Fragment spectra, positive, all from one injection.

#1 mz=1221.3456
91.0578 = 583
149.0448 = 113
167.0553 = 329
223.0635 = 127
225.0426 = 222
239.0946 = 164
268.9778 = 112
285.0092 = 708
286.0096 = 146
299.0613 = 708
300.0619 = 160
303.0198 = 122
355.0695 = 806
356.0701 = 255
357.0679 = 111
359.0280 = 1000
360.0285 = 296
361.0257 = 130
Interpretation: Likely siloxane background ion. tR 1563 s.

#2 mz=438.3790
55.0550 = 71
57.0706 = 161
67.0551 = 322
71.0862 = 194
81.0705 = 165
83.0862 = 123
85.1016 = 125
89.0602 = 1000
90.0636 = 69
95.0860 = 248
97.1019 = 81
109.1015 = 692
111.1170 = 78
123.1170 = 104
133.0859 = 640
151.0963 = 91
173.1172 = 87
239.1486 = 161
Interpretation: Tentative composition C23H52NO6+. The call may need more than this one scan. tR 1575 s.
Chance of each structure for C23H48O6 [M+NH4]+: 0.22 2-[2-[2-[2-(2-tridecoxyethoxy)ethoxy]ethoxy]ethoxy]ethanol, CCCCCCCCCCCCCOCCOCCOCCOCCOCCO; 0.78 something else

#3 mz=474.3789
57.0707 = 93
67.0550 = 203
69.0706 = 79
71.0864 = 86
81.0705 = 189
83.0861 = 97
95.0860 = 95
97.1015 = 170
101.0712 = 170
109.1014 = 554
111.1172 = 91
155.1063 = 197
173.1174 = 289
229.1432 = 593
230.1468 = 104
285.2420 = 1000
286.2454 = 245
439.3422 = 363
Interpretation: Ion formula C26H52NO6+; adduct and structure open. Likely class: Glycerolipids. tR 1570 s.

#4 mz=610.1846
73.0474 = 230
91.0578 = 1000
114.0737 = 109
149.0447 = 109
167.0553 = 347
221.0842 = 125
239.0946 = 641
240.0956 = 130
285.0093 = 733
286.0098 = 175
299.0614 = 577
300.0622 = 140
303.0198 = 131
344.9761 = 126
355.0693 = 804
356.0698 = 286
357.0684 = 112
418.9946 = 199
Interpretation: Likely siloxane background ion. tR 1582 s.

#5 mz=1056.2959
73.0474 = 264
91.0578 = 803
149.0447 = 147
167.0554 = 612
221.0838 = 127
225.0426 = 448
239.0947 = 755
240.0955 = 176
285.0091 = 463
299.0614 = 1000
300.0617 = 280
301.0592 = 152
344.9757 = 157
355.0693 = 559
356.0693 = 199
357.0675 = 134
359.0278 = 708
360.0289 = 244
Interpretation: Likely siloxane background ion. tR 1571 s.

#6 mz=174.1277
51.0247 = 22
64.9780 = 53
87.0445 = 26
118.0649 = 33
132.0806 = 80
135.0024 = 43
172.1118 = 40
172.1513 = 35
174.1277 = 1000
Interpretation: C12H16N+; most likely C12H15N as [M+H]+. No structure assigned. tR 1577 s.

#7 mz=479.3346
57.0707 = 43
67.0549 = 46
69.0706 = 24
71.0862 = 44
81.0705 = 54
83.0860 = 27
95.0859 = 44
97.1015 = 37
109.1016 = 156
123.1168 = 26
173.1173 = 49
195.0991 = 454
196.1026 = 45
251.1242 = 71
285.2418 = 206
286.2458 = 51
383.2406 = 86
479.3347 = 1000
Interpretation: C26H48NaO6+; most likely C26H48O6 as [M+Na]+. No structure assigned. Likely class: Glycerolipids. tR 1576 s.

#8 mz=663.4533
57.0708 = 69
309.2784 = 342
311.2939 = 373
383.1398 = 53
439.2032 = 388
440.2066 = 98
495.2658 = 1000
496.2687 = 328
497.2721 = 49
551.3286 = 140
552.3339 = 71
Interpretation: Tentative composition C42H64O4P+. tR 1576 s.
Chance of each structure for C42H63O4P [M+H]+: 0.10 Tris(2,4-di-tert-butylphenyl)phosphate, CC(C)(C)c1ccc(OP(=O)(Oc2ccc(C(C)(C)C)cc2C(C)(C)C)Oc2ccc(C(C)(C)C)cc2C(C)(C)C)c(C(C)(C)C)c1; 0.90 something else

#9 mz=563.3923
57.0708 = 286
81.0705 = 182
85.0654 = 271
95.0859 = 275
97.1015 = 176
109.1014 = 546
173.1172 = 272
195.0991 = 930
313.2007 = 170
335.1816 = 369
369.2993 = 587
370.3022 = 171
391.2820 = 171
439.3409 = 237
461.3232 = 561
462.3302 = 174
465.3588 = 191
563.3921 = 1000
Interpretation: C31H56NaO7+; most likely C31H56O7 as [M+Na]+. No structure assigned. Another ion of the same compound would help confirm this. tR 1558 s.

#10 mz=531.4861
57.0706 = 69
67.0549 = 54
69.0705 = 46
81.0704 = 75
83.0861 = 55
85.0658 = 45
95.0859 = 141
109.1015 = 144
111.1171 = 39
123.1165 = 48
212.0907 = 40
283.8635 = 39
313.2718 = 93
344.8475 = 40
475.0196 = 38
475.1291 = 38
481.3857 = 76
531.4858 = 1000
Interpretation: Fragments with one fitting formula: 111.1171 C8H15+, 109.1015 C8H13+, 95.0859 C7H11+, 83.0861 C6H11+, 81.0704 C6H9+. tR 1574 s.

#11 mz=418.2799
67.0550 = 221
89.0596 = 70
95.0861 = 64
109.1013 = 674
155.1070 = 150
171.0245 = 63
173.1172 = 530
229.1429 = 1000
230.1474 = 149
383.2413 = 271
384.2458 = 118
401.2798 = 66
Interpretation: Ion formula C21H40NO7+; adduct and structure open. tR 1580 s.

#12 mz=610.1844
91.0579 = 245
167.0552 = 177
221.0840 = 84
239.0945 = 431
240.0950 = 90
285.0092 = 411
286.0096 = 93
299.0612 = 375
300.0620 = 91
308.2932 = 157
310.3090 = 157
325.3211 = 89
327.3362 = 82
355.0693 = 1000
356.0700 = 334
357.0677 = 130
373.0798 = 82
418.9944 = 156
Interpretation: Likely siloxane background ion. tR 1558 s.

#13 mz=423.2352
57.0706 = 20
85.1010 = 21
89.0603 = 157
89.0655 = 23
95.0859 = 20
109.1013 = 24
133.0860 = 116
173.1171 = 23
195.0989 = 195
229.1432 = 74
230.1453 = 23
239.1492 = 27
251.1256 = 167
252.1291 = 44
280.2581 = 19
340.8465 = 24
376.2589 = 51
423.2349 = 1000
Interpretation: Fragments with one fitting formula: 133.0860 C6H13O3+, 109.1013 C8H13+, 95.0859 C7H11+, 89.0603 C4H9O2+, 85.1010 C6H13+. tR 1571 s.

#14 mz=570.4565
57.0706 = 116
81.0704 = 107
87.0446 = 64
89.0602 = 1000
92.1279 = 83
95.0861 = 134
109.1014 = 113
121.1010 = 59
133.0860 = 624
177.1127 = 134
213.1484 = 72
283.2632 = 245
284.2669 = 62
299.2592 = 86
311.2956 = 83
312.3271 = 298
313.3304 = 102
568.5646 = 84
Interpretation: Fragments with one fitting formula: 133.0860 C6H13O3+, 121.1010 C9H13+, 109.1014 C8H13+, 95.0861 C7H11+, 89.0602 C4H9O2+, 87.0446 C4H7O2+, 81.0704 C6H9+. tR 1570 s.

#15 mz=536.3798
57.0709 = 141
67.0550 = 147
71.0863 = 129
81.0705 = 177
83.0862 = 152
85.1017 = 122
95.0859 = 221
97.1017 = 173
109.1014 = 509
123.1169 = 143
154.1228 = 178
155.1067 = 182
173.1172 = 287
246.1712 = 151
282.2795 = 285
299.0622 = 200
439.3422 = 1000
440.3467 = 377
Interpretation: Fragments with one fitting formula: 173.1172 C9H17O3+, 155.1067 C9H15O2+, 154.1228 C9H16NO+, 123.1169 C9H15+, 109.1014 C8H13+, 97.1017 C7H13+, 95.0859 C7H11+, 83.0862 C6H11+. tR 1565 s.

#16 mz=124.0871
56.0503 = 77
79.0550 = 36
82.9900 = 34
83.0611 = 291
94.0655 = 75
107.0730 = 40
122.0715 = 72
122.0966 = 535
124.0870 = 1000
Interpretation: Ion formula C6H10N3+; adduct and structure open. tR 1563 s.

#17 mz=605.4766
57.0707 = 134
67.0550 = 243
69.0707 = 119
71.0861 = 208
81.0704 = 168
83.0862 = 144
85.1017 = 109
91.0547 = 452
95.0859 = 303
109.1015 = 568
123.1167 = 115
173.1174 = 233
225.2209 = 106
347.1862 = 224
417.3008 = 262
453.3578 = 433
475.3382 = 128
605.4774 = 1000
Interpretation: Formula candidates: C37H65O6+, score 0.20. Fragments with one fitting formula: 173.1174 C9H17O3+, 123.1167 C9H15+, 109.1015 C8H13+, 95.0859 C7H11+, 91.0547 C7H7+, 83.0862 C6H11+, 81.0704 C6H9+, 71.0861 C5H11+. tR 1562 s.

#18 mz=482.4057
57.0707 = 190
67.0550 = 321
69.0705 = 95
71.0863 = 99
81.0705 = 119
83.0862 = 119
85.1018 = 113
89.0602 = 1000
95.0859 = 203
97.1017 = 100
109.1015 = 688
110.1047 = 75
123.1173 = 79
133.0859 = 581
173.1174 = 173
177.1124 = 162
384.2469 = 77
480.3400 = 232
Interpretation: Tentative composition C25H56NO7+. The call may need more than this one scan. tR 1578 s.
Chance of each structure for C25H52O7 [M+NH4]+: 0.24 CCCCCCCCCCCCCOCCOCCOCCOCCOCCOCCO; 0.76 something else

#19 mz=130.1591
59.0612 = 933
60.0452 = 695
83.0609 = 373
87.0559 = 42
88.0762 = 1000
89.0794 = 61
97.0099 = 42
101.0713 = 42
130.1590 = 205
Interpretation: Tentative composition C8H20N+. Some main peaks are unassigned, so the spectrum may be mixed. tR 1582 s.

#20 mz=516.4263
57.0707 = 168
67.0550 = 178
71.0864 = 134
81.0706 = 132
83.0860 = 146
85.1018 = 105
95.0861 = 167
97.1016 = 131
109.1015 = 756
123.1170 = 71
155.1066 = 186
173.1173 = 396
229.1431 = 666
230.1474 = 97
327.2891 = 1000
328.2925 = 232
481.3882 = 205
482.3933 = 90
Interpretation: Ion formula C29H58NO6+; adduct and structure open. Likely class: Glycerolipids. tR 1579 s.

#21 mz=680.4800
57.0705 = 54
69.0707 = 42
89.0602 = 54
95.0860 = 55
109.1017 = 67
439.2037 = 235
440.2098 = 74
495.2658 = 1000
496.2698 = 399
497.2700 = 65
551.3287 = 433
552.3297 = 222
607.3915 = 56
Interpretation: [M+NH4]+ of C42H63O4P; a weak lead is Tris(2,4-di-tert-butylphenyl)phosphate, CC(C)(C)c1ccc(OP(=O)(Oc2ccc(C(C)(C)C)cc2C(C)(C)C)Oc2ccc(C(C)(C)C)cc2C(C)(C)C)c(C(C)(C)C)c1 or something close to it. tR 1562 s.
Chance of each structure for C42H63O4P [M+NH4]+: 0.07 Tris(2,4-di-tert-butylphenyl)phosphate, CC(C)(C)c1ccc(OP(=O)(Oc2ccc(C(C)(C)C)cc2C(C)(C)C)Oc2ccc(C(C)(C)C)cc2C(C)(C)C)c(C(C)(C)C)c1; 0.03 tris(3,5-ditert-butylphenyl) phosphate, CC(C)(C)c1cc(OP(=O)(Oc2cc(C(C)(C)C)cc(C(C)(C)C)c2)Oc2cc(C(C)(C)C)cc(C(C)(C)C)c2)cc(C(C)(C)C)c1; 0.90 something else

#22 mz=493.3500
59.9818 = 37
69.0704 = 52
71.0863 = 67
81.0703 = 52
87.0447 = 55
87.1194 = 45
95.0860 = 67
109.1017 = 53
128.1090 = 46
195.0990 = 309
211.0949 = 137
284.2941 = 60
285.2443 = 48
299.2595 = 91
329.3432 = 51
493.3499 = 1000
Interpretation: Tentative composition C27H50NaO6+. tR 1567 s.

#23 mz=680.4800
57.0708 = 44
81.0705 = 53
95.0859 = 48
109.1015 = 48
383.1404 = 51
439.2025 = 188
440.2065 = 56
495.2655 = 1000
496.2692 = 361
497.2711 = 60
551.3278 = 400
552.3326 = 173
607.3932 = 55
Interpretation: [M+NH4]+ of C42H63O4P; a weak lead is Tris(2,4-di-tert-butylphenyl)phosphate, CC(C)(C)c1ccc(OP(=O)(Oc2ccc(C(C)(C)C)cc2C(C)(C)C)Oc2ccc(C(C)(C)C)cc2C(C)(C)C)c(C(C)(C)C)c1 or something close to it. tR 1584 s.

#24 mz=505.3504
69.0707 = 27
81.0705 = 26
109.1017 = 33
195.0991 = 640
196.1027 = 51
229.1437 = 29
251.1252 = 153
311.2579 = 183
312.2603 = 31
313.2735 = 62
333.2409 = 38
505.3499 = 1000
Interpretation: C28H50NaO6+; most likely C28H50O6 as [M+Na]+. No structure assigned. Likely class: Glycerolipids. tR 1581 s.

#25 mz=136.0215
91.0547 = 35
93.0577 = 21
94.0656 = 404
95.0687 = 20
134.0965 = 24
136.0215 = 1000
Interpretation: Tentative composition C7H6NS+. The call may need more than this one scan. tR 1572 s.

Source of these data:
Source: Streptomyces nojiriensis
MS platform: Q Exactive HF
Study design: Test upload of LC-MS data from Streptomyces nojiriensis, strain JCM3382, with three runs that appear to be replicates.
Strain: JCM3382
Project: Test upload 20210730 test Data set
Accession: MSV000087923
